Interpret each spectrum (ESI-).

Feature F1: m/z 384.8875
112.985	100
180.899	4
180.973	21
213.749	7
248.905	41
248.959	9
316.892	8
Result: Likely inorganic or metal-containing ion. Confidence 0.80. The spectrum may be mixed. Observed at 4.2 min. Energy setting: 25.

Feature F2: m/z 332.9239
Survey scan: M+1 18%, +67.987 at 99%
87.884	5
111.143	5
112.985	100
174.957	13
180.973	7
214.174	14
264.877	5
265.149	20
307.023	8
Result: Likely inorganic or metal-containing ion. A better scan would help confirm this. Confidence 0.78. Observed at 4.2 min. Energy setting: 25.

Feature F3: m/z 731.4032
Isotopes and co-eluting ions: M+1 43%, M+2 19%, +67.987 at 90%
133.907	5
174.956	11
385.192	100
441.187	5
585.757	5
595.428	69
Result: Formula candidates: C44H57ClFN2O4- (84% of fragment height). Observed at 4.3 min. Energy setting: 25.

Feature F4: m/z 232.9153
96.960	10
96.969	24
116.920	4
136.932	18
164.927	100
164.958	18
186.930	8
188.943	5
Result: Likely inorganic or metal-containing ion. Confidence 0.80. The spectrum may be mixed. Observed at 4.3 min. Energy setting: 25.

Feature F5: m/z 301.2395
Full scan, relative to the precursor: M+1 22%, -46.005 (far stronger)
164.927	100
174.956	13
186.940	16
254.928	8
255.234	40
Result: Ion formula C17H33O4-; adduct and structure open. Much of the strong signal is not assigned to this ion. Observed at 4.3 min. Energy setting: 25.

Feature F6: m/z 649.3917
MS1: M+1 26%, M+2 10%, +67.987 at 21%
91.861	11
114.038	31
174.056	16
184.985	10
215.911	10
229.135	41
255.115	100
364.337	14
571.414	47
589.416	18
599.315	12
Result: Formula candidates: C27H63N4O7P2S- (82% of fragment height). Observed at 4.4 min. Energy setting: 25.

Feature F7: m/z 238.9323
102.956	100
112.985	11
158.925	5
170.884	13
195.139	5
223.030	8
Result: Likely inorganic or metal-containing ion. Confidence 0.80. The spectrum may be mixed. Observed at 4.4 min. Energy setting: 25.

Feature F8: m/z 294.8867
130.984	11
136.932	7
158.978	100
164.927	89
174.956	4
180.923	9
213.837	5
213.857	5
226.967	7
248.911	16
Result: Likely inorganic or metal-containing ion. Confidence 0.80. The spectrum may be mixed. Observed at 4.4 min. Energy setting: 25.

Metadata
Sample origin: Homo sapiens
Mass spectrometer: ABI Sciex 6600 TripleTOF
Preparation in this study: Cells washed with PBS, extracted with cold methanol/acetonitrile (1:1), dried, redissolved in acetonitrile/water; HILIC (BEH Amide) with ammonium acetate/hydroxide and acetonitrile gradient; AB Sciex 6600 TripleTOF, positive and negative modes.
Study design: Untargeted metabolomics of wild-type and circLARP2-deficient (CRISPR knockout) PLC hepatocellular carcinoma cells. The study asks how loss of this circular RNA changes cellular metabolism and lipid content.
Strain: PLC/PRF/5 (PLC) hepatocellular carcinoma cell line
Genotype: circLARP2 knockout
Material: Cultured cells
Sample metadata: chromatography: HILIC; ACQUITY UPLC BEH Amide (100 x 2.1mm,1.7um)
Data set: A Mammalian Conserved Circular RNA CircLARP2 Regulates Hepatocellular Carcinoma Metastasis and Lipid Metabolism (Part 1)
